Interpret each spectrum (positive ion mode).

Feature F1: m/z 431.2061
{"peaks": [[107.0857, 15.26, "C8H11+"], [119.0856, 14.78, "C9H11+"], [121.1013, 13.32, "C9H13+"], [145.1012, 12.77, "C11H13+"], [147.0807, 12.63, "C10H11O+"], [161.0964, 11.85, "C11H13O+"], [307.1690, 12.00, "C21H23O2+"], [321.1862, 11.97, "C22H25O2+"], [367.1904, 18.30, "C23H27O4+ (loss of CH2O2 + H2O)"], [367.2280, 12.30], [395.1845, 17.71, "C24H27O5+ (loss of 2 H2O)"], [395.2241, 15.53], [413.1922, 26.34], [431.2088, 100.00, "C24H31O7+ precursor"]]}
Interpretation: Composition C24H31O7+; not identified further. Estimated probability 0.90. It comes off at 7.9 min.

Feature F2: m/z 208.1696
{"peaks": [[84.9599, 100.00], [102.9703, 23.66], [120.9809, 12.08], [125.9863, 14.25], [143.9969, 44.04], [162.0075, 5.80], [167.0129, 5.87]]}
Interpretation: Tentative composition C13H22NO+. This scan alone may not settle the call. Some main peaks are unassigned, so the spectrum may be mixed. It comes off at 7.4 min.

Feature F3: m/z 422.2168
{"peaks": [[157.1012, 6.92, "C12H13+"], [171.1173, 8.83, "C13H15+"], [183.1169, 10.91, "C14H15+"], [229.1225, 6.99, "C15H17O2+"], [257.1166, 8.69, "C16H17O3+"], [341.1750, 14.71, "C21H25O4+ (loss of CH7NO3)"], [345.1701, 100.00, "C20H25O5+ (loss of C2H7NO2)"], [359.1858, 15.99, "C21H27O5+ (loss of CH5NO2)"], [369.1671, 8.38], [369.2074, 6.56], [387.1759, 22.23], [387.2185, 9.57], [405.1899, 48.19], [422.2202, 16.59, "C22H32NO7+ precursor"]]}
Interpretation: Likely formula C22H28O7 ([M+NH4]+, ion C22H32NO7+). Estimated probability 0.81. It comes off at 7.8 min.

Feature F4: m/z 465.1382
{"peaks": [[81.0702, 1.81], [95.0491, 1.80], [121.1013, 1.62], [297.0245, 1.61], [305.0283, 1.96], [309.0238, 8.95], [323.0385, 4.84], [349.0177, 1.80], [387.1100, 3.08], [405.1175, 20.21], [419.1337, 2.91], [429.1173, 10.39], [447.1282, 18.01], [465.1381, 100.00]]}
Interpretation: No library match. Candidate ion formulas, none certain: C21H22N4NaO7+ (score 0.36, explains 97%). Mass differences fit H2O to 447.1282, 2 H2O to 429.1173, CH2O2 to 419.1337, C2H4O2 to 405.1175. Low-mass fragments fit 121.1013 C9H13+, 95.0491 C6H7O+, 81.0702 C6H9+. It comes off at 7.4 min.

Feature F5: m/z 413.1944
{"peaks": [[109.0649, 4.68, "C7H9O+"], [157.1021, 5.14, "C12H13+"], [173.0961, 4.20, "C12H13O+"], [183.1170, 4.47, "C14H15+"], [278.1908, 7.38], [337.1771, 46.02, "C20H26NaO3+ (loss of C2H4O3)"], [367.1907, 7.76], [369.2040, 4.67, "C21H30NaO4+ (loss of CO2)"], [372.1881, 7.87], [381.1687, 30.47, "C21H26NaO5+ (loss of CH4O)"], [395.1855, 9.45], [395.2272, 5.73], [396.2120, 4.62], [413.1945, 100.00, "C22H30NaO6+ precursor"]]}
Interpretation: Likely formula C22H30O6 ([M+Na]+, ion C22H30NaO6+). This ion alone may not settle the call. Estimated probability 0.75. It comes off at 8.6 min.

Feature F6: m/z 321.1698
{"peaks": [[95.0856, 17.80, "C7H11+"], [133.1013, 20.34, "C10H13+"], [159.1167, 19.06, "C12H15+"], [173.1325, 25.22, "C13H17+"], [175.1116, 26.51, "C12H15O+"], [175.1485, 38.70, "C13H19+"], [215.1435, 21.31, "C15H19O+"], [257.1538, 38.45, "C17H21O2+ (loss of CH2O2 + H2O)"], [275.1648, 43.60, "C17H23O3+ (loss of CH2O2)"], [275.2008, 50.15], [285.1487, 28.86, "C18H21O3+ (loss of 2 H2O)"], [303.1592, 59.77, "C18H23O4+ (loss of H2O)"], [303.1953, 33.18], [321.1694, 100.00, "C18H25O5+ precursor"]]}
Interpretation: Likely formula C18H24O5 ([M+H]+, ion C18H25O5+). Estimated probability 0.86. It comes off at 8.4 min.

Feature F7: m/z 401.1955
{"peaks": [[95.0856, 11.73, "C7H11+"], [133.1018, 7.98, "C10H13+"], [159.1176, 8.16, "C12H15+"], [171.1181, 7.50], [227.1426, 7.33, "C16H19O+"], [295.1702, 8.84, "C20H23O2+"], [337.1805, 13.35, "C22H25O3+ (loss of CH2O2 + H2O)"], [355.1904, 19.97, "C22H27O4+ (loss of CH2O2)"], [365.1731, 9.92], [365.2117, 12.31], [369.1701, 7.90, "C22H25O5+ (loss of CH4O)"], [383.1837, 26.73], [383.2243, 8.89], [401.1945, 100.00, "C23H29O6+ precursor"]]}
Interpretation: Tentative composition C23H29O6+. Estimated probability 0.64. It comes off at 8.3 min.
Ranked candidates: 14% CC12CCC(=O)C=C1CC(C(=O)O)C1C3CCC4(CCC(=O)O4)C3(C)CC3OC312 as [M+H]+; 8% CC12CC3OC34C(C3CC5(CC(=O)CCC54C)OC3=O)C1CCC21CCC(=O)O1 as [M+H]+; 6% CC12CCC(O)CC1CC1OC13C2C(O)C(=O)C1(C)C(C2=CC(=O)OC2)CCC13O as [M+H-H2O]+; 72% none of these

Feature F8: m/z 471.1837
{"peaks": [[93.0698, 2.31, "C7H9+"], [107.0854, 2.32, "C8H11+"], [119.0854, 2.14, "C9H11+"], [133.1011, 2.32, "C10H13+"], [161.0947, 2.19, "C9H14NaO+"], [195.0630, 25.29, "C8H12NaO4+"], [213.0734, 15.65, "C8H14NaO5+"], [213.1272, 2.11, "C15H17O+"], [281.0999, 41.67, "C12H18NaO6+"], [299.1103, 24.89, "C12H20NaO7+"], [367.1370, 17.59, "C16H24NaO8+"], [385.1477, 15.61, "C16H26NaO9+ (loss of C4H6O2)"], [453.2328, 2.61], [471.1839, 100.00, "C20H32NaO11+ precursor"]]}
Interpretation: Tentatively CC(O)CC(=O)OC(C)CC(=O)OC(C)CC(=O)OC(C)CC(=O)OC(C)CC(=O)O (C20H32O11, [M+Na]+). Class: Carboxylic acids and derivatives. Estimated probability 0.64. It comes off at 7.3 min.
Ranked candidates for C20H32O11 [M+Na]+: 64% CC(O)CC(=O)OC(C)CC(=O)OC(C)CC(=O)OC(C)CC(=O)OC(C)CC(=O)O; 36% none of these

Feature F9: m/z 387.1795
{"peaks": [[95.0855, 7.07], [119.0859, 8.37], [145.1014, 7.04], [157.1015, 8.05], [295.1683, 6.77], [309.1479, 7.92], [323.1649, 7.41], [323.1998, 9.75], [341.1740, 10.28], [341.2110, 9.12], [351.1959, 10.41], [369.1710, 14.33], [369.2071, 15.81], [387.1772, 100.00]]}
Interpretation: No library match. Formula: undetermined. Mass differences fit CH2O2 to 341.1740. Low-mass fragments fit 157.1015 C12H13+, 145.1014 C11H13+, 119.0859 C9H11+, 95.0855 C7H11+. It comes off at 8.4 min.

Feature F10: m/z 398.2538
{"peaks": [[205.1227, 5.85, "C13H17O2+"], [251.1289, 6.83, "C14H19O4+"], [285.1488, 6.70, "C18H21O3+"], [299.1646, 7.51, "C19H23O3+ (loss of C2H13NO3)"], [303.1590, 7.22, "C18H23O4+ (loss of C3H13NO2)"], [317.1752, 10.25, "C19H25O4+ (loss of C2H11NO2)"], [321.1709, 8.01, "C18H25O5+ (loss of C3H11NO)"], [331.1542, 5.73], [335.1849, 47.49, "C19H27O5+ (loss of C2H9NO)"], [345.1693, 15.23], [357.1674, 15.76], [363.1801, 29.66], [381.1944, 14.28], [398.2538, 100.00, "C21H36NO6+ precursor"]]}
Interpretation: Tentative composition C21H36NO6+. Estimated probability 0.72. It comes off at 7.5 min.

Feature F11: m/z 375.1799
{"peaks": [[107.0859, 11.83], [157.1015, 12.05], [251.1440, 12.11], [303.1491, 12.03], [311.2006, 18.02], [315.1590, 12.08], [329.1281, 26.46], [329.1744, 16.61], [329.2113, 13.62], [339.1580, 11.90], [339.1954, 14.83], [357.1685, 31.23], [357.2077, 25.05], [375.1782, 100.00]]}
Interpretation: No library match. Formula: undetermined. Mass differences fit H2O to 357.1685, 2 H2O to 339.1580, CH2O2 to 329.1744, C2H4O2 to 315.1590. Low-mass fragments fit 157.1015 C12H13+, 107.0859 C8H11+. It comes off at 8.5 min.

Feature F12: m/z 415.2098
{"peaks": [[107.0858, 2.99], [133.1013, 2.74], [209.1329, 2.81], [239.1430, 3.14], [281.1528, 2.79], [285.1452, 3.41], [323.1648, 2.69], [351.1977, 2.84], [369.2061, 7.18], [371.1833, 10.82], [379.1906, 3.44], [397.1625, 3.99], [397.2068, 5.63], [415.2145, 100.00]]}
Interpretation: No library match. Formula: undetermined. Low-mass fragments fit 133.1013 C10H13+, 107.0858 C8H11+. It comes off at 7.4 min.

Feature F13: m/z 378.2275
{"peaks": [[255.1377, 9.85], [269.1552, 12.99], [271.1698, 8.37, "C18H23O2+"], [297.1489, 20.64, "C19H21O3+ (loss of C2H11NO2)"], [301.1799, 70.02, "C19H25O3+ (loss of C2H7NO2)"], [303.1591, 16.98, "C18H23O4+ (loss of C3H9NO)"], [315.1591, 30.62, "C19H23O4+ (loss of C2H9NO)"], [315.1959, 15.72, "C20H27O3+ (loss of CH5NO2)"], [325.1436, 13.61], [343.1541, 28.20], [343.1921, 14.70], [361.1633, 42.77], [361.2018, 100.00, "C21H29O5+ (loss of NH3)"], [378.2293, 9.31, "C21H32NO5+ precursor"]]}
Interpretation: Likely formula C21H28O5 ([M+NH4]+, ion C21H32NO5+). Estimated probability 0.88. It comes off at 7.6 min.

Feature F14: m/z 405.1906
{"peaks": [[107.0856, 21.25, "C8H11+"], [171.1172, 18.23, "C13H15+"], [183.1171, 19.17, "C14H15+"], [225.1276, 17.47, "C16H17O+"], [299.1641, 16.99, "C19H23O3+"], [327.1599, 17.22, "C20H23O4+ (loss of C2H6O3)"], [341.1744, 25.02, "C21H25O4+ (loss of CH2O2 + H2O)"], [341.2123, 18.57], [345.1705, 36.84, "C20H25O5+ (loss of C2H4O2)"], [359.1856, 36.13, "C21H27O5+ (loss of CH2O2)"], [369.1672, 27.15], [387.1751, 43.92], [387.2269, 25.78], [405.1899, 100.00, "C22H29O7+ precursor"]]}
Interpretation: Likely formula C22H28O7 ([M+H]+, ion C22H29O7+). Estimated probability 0.84. It comes off at 7.8 min.

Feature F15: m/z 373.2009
{"peaks": [[88.1091, 37.82], [90.1217, 23.10], [116.1403, 21.83], [118.1528, 10.61], [157.1019, 10.20, "C12H13+"], [171.1167, 9.03, "C13H15+"], [225.1267, 11.79], [309.1852, 19.78, "C21H25O2+ (loss of CH2O2 + H2O)"], [327.1603, 10.71, "C20H23O4+ (loss of C2H6O)"], [327.1962, 20.64, "C21H27O3+ (loss of CH2O2)"], [337.1792, 13.98, "C22H25O3+ (loss of 2 H2O)"], [355.1535, 11.94], [355.1910, 32.37, "C22H27O4+ (loss of H2O)"], [373.2003, 100.00, "C22H29O5+ precursor"]]}
Interpretation: Composition C22H29O5+; not identified further. Estimated probability 0.99. It comes off at 8.4 min.
Ranked candidates for C22H28O5 [M+H]+: 34% meprednisone, CC1CC2C3CCC4=CC(=O)C=CC4(C)C3C(=O)CC2(C)C1(O)C(=O)CO; 66% none of these

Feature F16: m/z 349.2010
{"peaks": [[107.0856, 24.21, "C8H11+"], [157.1012, 21.01, "C12H13+"], [159.1168, 23.85, "C12H15+"], [243.1387, 22.84, "C16H19O2+"], [257.1541, 22.03, "C17H21O2+ (loss of C3H8O3)"], [271.1695, 25.93, "C18H23O2+ (loss of C2H6O3)"], [285.1492, 21.72, "C18H21O3+ (loss of C2H8O2)"], [285.1852, 77.88, "C19H25O2+ (loss of CH2O2 + H2O)"], [289.1806, 24.80, "C18H25O3+ (loss of C2H4O2)"], [303.1962, 39.75, "C19H27O3+ (loss of CH2O2)"], [313.1790, 64.65], [331.1540, 34.28], [331.1912, 100.00, "C20H27O4+ (loss of H2O)"], [349.2006, 74.07, "C20H29O5+ precursor"]]}
Interpretation: Likely formula C20H28O5 ([M+H]+, ion C20H29O5+). Estimated probability 0.84. It comes off at 8.2 min.

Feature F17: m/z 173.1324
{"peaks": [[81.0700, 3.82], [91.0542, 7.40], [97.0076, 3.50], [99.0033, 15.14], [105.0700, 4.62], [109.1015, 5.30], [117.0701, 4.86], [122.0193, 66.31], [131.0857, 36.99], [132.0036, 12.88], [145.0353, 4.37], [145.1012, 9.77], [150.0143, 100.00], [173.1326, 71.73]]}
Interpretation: Composition C13H17+; not identified further. Some main peaks are unassigned, so the spectrum may be mixed. It comes off at 7.4 min.

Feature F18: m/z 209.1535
{"peaks": [[79.0543, 14.97, "C6H7+"], [81.0701, 43.99, "C6H9+"], [84.9599, 100.00], [93.0700, 18.48, "C7H9+"], [95.0856, 46.75, "C7H11+"], [102.9703, 18.51], [107.0857, 26.86, "C8H11+"], [120.9808, 16.15], [121.1012, 13.92, "C9H13+ (loss of C4H8O2)"], [131.0856, 19.91, "C10H11+ (loss of C3H10O2)"], [143.9969, 26.61], [145.0007, 19.07], [173.1328, 31.67, "C13H17+ (loss of 2 H2O)"], [209.1537, 39.11, "C13H21O2+ precursor"]]}
Interpretation: Composition C13H21O2+; not identified further. Estimated probability 0.99. It comes off at 7.4 min.

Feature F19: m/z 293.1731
{"peaks": [[107.0856, 8.15, "C8H11+"], [121.1009, 7.66, "C9H13+"], [133.1010, 9.75, "C10H13+"], [145.1014, 11.83, "C11H13+"], [147.1171, 8.24, "C11H15+"], [159.1172, 9.29, "C12H15+"], [173.1326, 11.18, "C13H17+"], [187.1483, 7.92, "C14H19+"], [229.1591, 12.56], [233.1539, 8.57, "C15H21O2+ (loss of H5NaO2)"], [247.1694, 26.68], [257.1542, 10.84], [275.1645, 32.89], [293.1735, 100.00, "C15H26NaO4+ precursor"]]}
Interpretation: Likely formula C15H26O4 ([M+Na]+, ion C15H26NaO4+). This scan alone may not settle the call. Estimated probability 0.78. It comes off at 8.6 min.

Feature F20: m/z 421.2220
{"peaks": [[157.1012, 13.93, "C12H13+"], [159.1174, 12.95, "C12H15+"], [163.1120, 13.80, "C11H15O+"], [171.1169, 13.69, "C13H15+"], [255.1384, 15.79, "C17H19O2+"], [331.1908, 100.00, "C20H27O4+ (loss of C3H6O3)"], [339.1968, 14.16, "C22H27O3+ (loss of CH6O4)"], [357.1700, 13.13, "C21H25O5+ (loss of C2H8O2)"], [357.2084, 19.72], [361.1664, 24.25], [367.1915, 13.06, "C23H27O4+ (loss of 3 H2O)"], [385.1642, 14.89], [385.2027, 16.43, "C23H29O5+ (loss of 2 H2O)"], [403.1705, 33.32]]}
Interpretation: Tentative composition C23H33O7+. Estimated probability 0.63. It comes off at 7.3 min.
Ranked candidates for C23H32O7 [M+H]+: 32% CC12CCC3C(CCC4(O)CC(O)CCC34C(=O)O)C1(O)CCC2C1=CC(=O)OC1; 11% CC12CCC(O)CC1(O)CCC1C2C(O)CC2(C=O)C(C3=CC(=O)OC3)CCC12O; 57% none of these

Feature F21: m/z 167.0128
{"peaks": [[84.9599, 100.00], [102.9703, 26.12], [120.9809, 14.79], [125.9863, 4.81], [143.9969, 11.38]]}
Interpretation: Likely inorganic or metal-containing ion. Estimated probability 0.80. It comes off at 8.0 min.

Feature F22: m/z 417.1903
{"peaks": [[119.0857, 11.37, "C9H11+"], [133.1013, 11.26, "C10H13+"], [145.1014, 12.79, "C11H13+"], [157.1012, 10.68, "C12H13+"], [335.2016, 12.26], [353.1744, 13.34, "C22H25O4+ (loss of CH2O2 + H2O)"], [353.2117, 12.40], [371.1848, 14.84, "C22H27O5+ (loss of CH2O2)"], [381.1678, 11.04], [381.2103, 16.58], [399.1718, 24.18], [399.2253, 22.71], [400.2122, 12.99], [417.1901, 100.00, "C23H29O7+ precursor"]]}
Interpretation: Composition C23H29O7+; not identified further. This scan alone may not settle the call. Estimated probability 0.91. It comes off at 7.7 min.

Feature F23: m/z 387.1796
{"peaks": [[97.1012, 9.64, "C7H13+"], [107.0857, 9.74, "C8H11+"], [125.0960, 13.55, "C8H13O+"], [157.1015, 9.00, "C12H13+"], [295.1689, 9.85, "C20H23O2+ (loss of C2H4O4)"], [299.1658, 8.26], [323.1639, 11.49, "C21H23O3+ (loss of CH2O2 + H2O)"], [341.1745, 17.33, "C21H25O4+ (loss of CH2O2)"], [341.2119, 7.93], [346.1712, 8.18], [351.1587, 9.69, "C22H23O4+ (loss of 2 H2O)"], [369.1674, 22.25], [369.2073, 12.27], [387.1788, 100.00, "C22H27O6+ precursor"]]}
Interpretation: Tentative composition C22H27O6+. This scan alone may not settle the call. Estimated probability 0.86. It comes off at 7.6 min.

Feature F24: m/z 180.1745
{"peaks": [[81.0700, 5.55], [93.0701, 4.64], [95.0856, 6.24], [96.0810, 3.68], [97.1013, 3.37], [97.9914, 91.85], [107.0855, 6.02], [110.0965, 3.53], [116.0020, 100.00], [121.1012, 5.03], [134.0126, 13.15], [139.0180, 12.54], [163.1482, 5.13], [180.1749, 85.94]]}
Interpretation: Tentative composition C12H22N+. This scan alone may not settle the call. Some main peaks are unassigned, so the spectrum may be mixed. It comes off at 7.4 min.

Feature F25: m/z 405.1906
{"peaks": [[107.0856, 20.97, "C8H11+"], [119.0858, 16.33, "C9H11+"], [133.1014, 18.49, "C10H13+"], [157.1011, 15.39, "C12H13+"], [183.1177, 17.03, "C14H15+"], [209.1326, 16.03, "C16H17+"], [295.1700, 16.30, "C20H23O2+"], [341.1726, 34.50], [359.1861, 19.12, "C21H27O5+ (loss of CH2O2)"], [369.1668, 32.45], [369.2096, 22.56], [387.1777, 50.83], [387.2200, 23.61], [405.1920, 100.00, "C22H29O7+ precursor"]]}
Interpretation: Likely formula C22H28O7 ([M+H]+, ion C22H29O7+). Estimated probability 0.85. It comes off at 7.4 min.

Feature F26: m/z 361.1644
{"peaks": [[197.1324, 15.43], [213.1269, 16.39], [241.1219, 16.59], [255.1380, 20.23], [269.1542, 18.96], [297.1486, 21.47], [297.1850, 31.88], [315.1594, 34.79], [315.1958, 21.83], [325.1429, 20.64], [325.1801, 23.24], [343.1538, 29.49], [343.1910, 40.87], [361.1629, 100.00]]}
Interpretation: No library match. Formula: undetermined. Mass differences fit H2O to 343.1538, 2 H2O to 325.1429, CH2O2 to 315.1594, CH2O2 + H2O to 297.1486. It comes off at 7.9 min.

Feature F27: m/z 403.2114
{"peaks": [[119.0857, 28.85, "C9H11+"], [145.1015, 22.95, "C11H13+"], [149.0963, 21.28, "C10H13O+"], [171.1170, 21.28, "C13H15+"], [173.0963, 22.75, "C12H13O+"], [187.1123, 22.67, "C13H15O+"], [321.1857, 25.55, "C22H25O2+ (loss of CH6O4)"], [325.1815, 22.44], [339.1964, 33.74, "C22H27O3+ (loss of CH2O2 + H2O)"], [343.1909, 23.08, "C21H27O4+ (loss of C2H4O2)"], [357.2063, 38.20, "C22H29O4+ (loss of CH2O2)"], [367.1907, 43.27, "C23H27O4+ (loss of 2 H2O)"], [385.2036, 68.90], [403.2127, 100.00, "C23H31O6+ precursor"]]}
Interpretation: Composition C23H31O6+; not identified further. Estimated probability 0.99. It comes off at 8.0 min.

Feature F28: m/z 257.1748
{"peaks": [[81.0701, 15.14, "C6H9+"], [93.0700, 15.38, "C7H9+"], [95.0857, 27.49, "C7H11+"], [109.1013, 18.68, "C8H13+"], [119.0857, 35.57, "C9H11+"], [123.0806, 15.01, "C8H11O+"], [133.1013, 17.35, "C10H13+"], [137.0963, 19.68, "C9H13O+"], [175.1484, 73.63, "C13H19+ (loss of CH6O4)"], [185.1327, 16.38, "C14H17+ (loss of H8O4)"], [193.1589, 35.45, "C13H21O+ (loss of CH2O2 + H2O)"], [203.1434, 21.04, "C14H19O+ (loss of 3 H2O)"], [221.1540, 27.42, "C14H21O2+ (loss of 2 H2O)"], [257.1751, 100.00, "C14H25O4+ precursor"]]}
Interpretation: Tentatively the lipid FA 14:2;O2 (C14H24O4, [M+H]+). Estimated probability 0.66. It comes off at 8.6 min.

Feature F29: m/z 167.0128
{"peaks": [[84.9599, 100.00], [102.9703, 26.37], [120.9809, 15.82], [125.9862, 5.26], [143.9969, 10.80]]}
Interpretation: Likely inorganic or metal-containing ion. Estimated probability 0.80. It comes off at 7.3 min.

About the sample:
Source given for the study: environmental samples
Instrument: Q Exactive
This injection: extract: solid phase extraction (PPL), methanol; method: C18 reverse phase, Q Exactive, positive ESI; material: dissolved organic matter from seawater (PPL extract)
Title: Lab ETNP 2017 and 2018
